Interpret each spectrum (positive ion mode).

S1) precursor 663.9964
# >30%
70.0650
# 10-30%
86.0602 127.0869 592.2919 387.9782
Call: By mass alone: 127.0869 C6H11N2O+, 86.0602 C4H8NO+, 70.0650 C4H8N+. Possible markers: 70.0650 (proline immonium). The spectrum may be mixed. Elutes at 812 s. Collision energy 50.

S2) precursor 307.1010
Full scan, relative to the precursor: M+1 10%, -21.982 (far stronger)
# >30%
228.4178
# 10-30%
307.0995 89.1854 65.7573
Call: Ion formula C11H16N4NaO5+; adduct and structure open. A better scan would help confirm this. Some main peaks are unassigned, so the spectrum may be mixed. Elutes at 810 s. Collision energy 50.

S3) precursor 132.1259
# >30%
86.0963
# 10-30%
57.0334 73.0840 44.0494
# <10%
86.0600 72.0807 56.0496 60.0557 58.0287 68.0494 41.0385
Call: By mass alone: 86.0963 C5H12N+, 72.0807 C4H10N+. Possible markers: 86.0963 (leucine or isoleucine immonium). The spectrum may be mixed. Elutes at 787 s. Collision energy 50.

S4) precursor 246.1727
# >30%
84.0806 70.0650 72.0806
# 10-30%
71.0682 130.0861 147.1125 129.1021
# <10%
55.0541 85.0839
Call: By mass alone: 84.0806 C5H10N+, 72.0806 C4H10N+, 70.0650 C4H8N+, 55.0541 C4H7+. Possible markers: 84.0806 (lysine or pipecolate immonium), 70.0650 (proline immonium). The spectrum may be mixed. Elutes at 764 s. Collision energy 50.

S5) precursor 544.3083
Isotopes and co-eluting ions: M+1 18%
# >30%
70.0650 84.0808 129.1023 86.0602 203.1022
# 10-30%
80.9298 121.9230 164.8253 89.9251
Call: By mass alone: 129.1023 C6H13N2O+, 86.0602 C4H8NO+, 84.0808 C5H10N+, 70.0650 C4H8N+. Possible markers: 84.0808 (lysine or pipecolate immonium), 70.0650 (proline immonium). Elutes at 743 s. Collision energy 50.

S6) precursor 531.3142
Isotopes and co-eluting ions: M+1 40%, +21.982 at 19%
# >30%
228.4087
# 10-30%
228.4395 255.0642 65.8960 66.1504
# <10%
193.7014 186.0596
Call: Ion formula probably C24H39N10O4+. Another ion of the same compound would help confirm this. Some main peaks are unassigned, so the spectrum may be mixed. Elutes at 744 s. Collision energy 50.

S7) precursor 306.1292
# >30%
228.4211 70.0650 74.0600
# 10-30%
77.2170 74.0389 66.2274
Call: Ion formula C11H20N3O7+; adduct and structure open. A better scan would help confirm this. Some main peaks are unassigned, so the spectrum may be mixed. Elutes at 746 s. Collision energy 50.

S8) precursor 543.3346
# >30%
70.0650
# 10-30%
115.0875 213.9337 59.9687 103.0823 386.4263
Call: Ion formula probably C22H43N10O6+. Another ion of the same compound would help confirm this. (p = 0.55). Elutes at 751 s. Collision energy 50.
Annotated peaks: 70.0650 C4H8N+

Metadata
Species: Escherichia coli
Acquired on: Thermo Orbitrap Exploris 240
Material: culture supernatant
Strain: clinical isolate
Dose: 4x MIC
Time: 4 h
Title: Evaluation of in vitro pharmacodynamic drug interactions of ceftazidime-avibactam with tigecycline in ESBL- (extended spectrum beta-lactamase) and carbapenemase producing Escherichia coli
